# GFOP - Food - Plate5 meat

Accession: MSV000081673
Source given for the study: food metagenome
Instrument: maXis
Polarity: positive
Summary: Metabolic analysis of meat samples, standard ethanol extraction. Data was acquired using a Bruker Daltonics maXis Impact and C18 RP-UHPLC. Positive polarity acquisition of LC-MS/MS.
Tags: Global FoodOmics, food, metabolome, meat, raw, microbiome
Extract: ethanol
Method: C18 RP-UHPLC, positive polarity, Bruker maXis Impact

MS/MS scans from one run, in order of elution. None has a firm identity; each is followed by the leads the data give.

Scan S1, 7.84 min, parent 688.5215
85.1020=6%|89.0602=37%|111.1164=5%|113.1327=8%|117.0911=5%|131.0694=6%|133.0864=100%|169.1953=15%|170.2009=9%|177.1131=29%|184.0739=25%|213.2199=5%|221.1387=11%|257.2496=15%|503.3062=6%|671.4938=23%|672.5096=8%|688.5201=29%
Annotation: Tentatively CCCCCCCCCCCCOCCOCCOCCOCCOCCOCCOCCOCCOCCOCCOCCO or a related isomer (C34H70O12, [M+NH4]+). Class: Organooxygen compounds.
Peak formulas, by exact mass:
688.5201: precursor
671.4938: C34H71O12+ loss of NH3
503.3062: C22H47O12+
221.1387: C10H21O5+
184.0739: C9H12O4+•
177.1131: C8H17O4+
169.1953: C12H25+
133.0864: C6H13O3+
117.0911: C6H13O2+
113.1327: C8H17+
111.1164: C8H15+
89.0602: C4H9O2+
85.1020: C6H13+
Chance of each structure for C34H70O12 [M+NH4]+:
CCCCCCCCCCCCOCCOCCOCCOCCOCCOCCOCCOCCOCCOCCOCCO, p=0.41
other, p=0.59

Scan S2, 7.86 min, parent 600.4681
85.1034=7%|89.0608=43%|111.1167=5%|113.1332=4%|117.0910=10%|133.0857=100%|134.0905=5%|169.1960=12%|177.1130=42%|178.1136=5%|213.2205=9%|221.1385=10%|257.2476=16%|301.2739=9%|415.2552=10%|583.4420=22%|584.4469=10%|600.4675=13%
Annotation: Tentatively Polidocanol, CCCCCCCCCCCCOCCOCCOCCOCCOCCOCCOCCOCCOCCO or a related isomer (C30H62O10, [M+NH4]+). Class: Organooxygen compounds.
Peak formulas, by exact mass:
600.4675: precursor
583.4420: C30H63O10+ loss of NH3
415.2552: C18H39O10+
301.2739: C18H37O3+
257.2476: C16H33O2+
221.1385: C10H21O5+
213.2205: C14H29O+
177.1130: C8H17O4+
169.1960: C12H25+
133.0857: C6H13O3+
117.0910: C6H13O2+
113.1332: C8H17+
111.1167: C8H15+
89.0608: C4H9O2+
Chance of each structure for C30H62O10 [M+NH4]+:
Polidocanol, CCCCCCCCCCCCOCCOCCOCCOCCOCCOCCOCCOCCOCCO, p=0.58
other, p=0.42

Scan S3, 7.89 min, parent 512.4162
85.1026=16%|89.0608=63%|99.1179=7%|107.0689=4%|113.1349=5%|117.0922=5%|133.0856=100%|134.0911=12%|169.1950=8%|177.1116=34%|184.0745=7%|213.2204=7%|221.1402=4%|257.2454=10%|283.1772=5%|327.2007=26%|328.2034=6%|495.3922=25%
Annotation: Tentatively Dodecylheptaglycol, CCCCCCCCCCCCOCCOCCOCCOCCOCCOCCOCCO or a related isomer (C26H54O8, [M+NH4]+). Class: Organooxygen compounds. A better scan would help confirm this.
Peak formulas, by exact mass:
495.3922: C26H55O8+ loss of NH3
327.2007: C14H31O8+
213.2204: C14H29O+
177.1116: C8H17O4+
169.1950: C12H25+
133.0856: C6H13O3+
99.1179: C7H15+
89.0608: C4H9O2+
Chance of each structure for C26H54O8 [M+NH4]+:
Dodecylheptaglycol, CCCCCCCCCCCCOCCOCCOCCOCCOCCOCCOCCO, p=0.63
other, p=0.37

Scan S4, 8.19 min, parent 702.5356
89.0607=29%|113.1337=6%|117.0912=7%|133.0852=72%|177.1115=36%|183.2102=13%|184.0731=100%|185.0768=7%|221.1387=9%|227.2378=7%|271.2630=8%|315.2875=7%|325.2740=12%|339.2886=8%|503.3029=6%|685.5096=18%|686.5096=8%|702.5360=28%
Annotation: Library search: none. Formula: undetermined. Losses from the precursor: NH3 to 685.5096. Small ions: 117.0912 C6H13O2+, 89.0607 C4H9O2+. Often a marker: 89.0607 (polyethylene glycol unit); isomers are possible.

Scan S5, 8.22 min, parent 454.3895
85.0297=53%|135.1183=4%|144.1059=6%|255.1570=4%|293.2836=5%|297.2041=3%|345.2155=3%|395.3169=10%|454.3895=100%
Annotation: Composition C27H52NO4+; not identified further. A better scan would help confirm this.

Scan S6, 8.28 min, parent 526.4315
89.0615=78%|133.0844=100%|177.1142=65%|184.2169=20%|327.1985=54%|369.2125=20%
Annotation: Best ion formula, uncertain: C27H60NO8+. A better scan would help confirm this.

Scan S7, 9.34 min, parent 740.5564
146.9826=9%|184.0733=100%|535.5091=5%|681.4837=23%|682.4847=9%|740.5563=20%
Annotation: Best ion formula, uncertain: C40H80NNaO7P+.
Peak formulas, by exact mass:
740.5563: precursor
681.4837: C37H71NaO7P+ loss of C3H9N
146.9826: C2H5NaO4P+

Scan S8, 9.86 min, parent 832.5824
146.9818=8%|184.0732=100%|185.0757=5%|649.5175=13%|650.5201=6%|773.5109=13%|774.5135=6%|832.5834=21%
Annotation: Best ion formula, uncertain: C46H84NNaO8P+. Class: Glycerophospholipids.
Peak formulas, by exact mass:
832.5834: precursor
773.5109: C43H75NaO8P+ loss of C3H9N
146.9818: C2H5NaO4P+

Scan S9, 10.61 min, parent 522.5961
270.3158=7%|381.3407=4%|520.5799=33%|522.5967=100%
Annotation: Composition C36H76N+; not identified further.

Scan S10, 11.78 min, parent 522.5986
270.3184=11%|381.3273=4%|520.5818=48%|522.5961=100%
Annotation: Composition C36H76N+; not identified further.

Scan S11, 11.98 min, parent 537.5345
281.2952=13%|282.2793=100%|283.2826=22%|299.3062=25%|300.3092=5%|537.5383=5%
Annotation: Tentatively N-[2-(hexadecanoylamino)ethyl]hexadecanamide, CCCCCCCCCCCCCCCC(=O)NCCNC(=O)CCCCCCCCCCCCCCC or a related isomer (C34H68N2O2, [M+H]+). Class: Fatty Acyls.
Peak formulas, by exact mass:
537.5383: precursor
299.3062: C18H39N2O+
282.2793: C18H36NO+
281.2952: C18H37N2+
Chance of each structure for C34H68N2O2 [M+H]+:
N-[2-(hexadecanoylamino)ethyl]hexadecanamide, CCCCCCCCCCCCCCCC(=O)NCCNC(=O)CCCCCCCCCCCCCCC, p=0.68
other, p=0.32

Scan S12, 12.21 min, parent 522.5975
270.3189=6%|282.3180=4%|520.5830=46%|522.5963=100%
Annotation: Composition C36H76N+; not identified further.

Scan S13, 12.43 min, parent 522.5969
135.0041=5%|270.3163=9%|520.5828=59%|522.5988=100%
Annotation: Composition C36H76N+; not identified further.

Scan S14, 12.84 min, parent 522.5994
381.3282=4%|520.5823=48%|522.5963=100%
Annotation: Best ion formula, uncertain: C36H76N+.

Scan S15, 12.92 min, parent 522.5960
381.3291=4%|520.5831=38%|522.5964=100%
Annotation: Best ion formula, uncertain: C36H76N+.

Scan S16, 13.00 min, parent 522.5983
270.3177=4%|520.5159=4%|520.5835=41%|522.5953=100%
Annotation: Best ion formula, uncertain: C36H76N+.

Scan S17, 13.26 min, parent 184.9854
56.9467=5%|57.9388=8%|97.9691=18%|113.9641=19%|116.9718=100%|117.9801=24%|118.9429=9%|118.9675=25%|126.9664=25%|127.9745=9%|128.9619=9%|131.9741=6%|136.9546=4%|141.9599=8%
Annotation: Likely inorganic or metal-containing ion.

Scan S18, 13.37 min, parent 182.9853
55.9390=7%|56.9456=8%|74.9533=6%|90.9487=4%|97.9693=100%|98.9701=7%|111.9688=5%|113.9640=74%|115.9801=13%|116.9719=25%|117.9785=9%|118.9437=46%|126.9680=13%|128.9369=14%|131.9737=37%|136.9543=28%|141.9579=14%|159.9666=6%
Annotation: Likely inorganic or metal-containing ion.
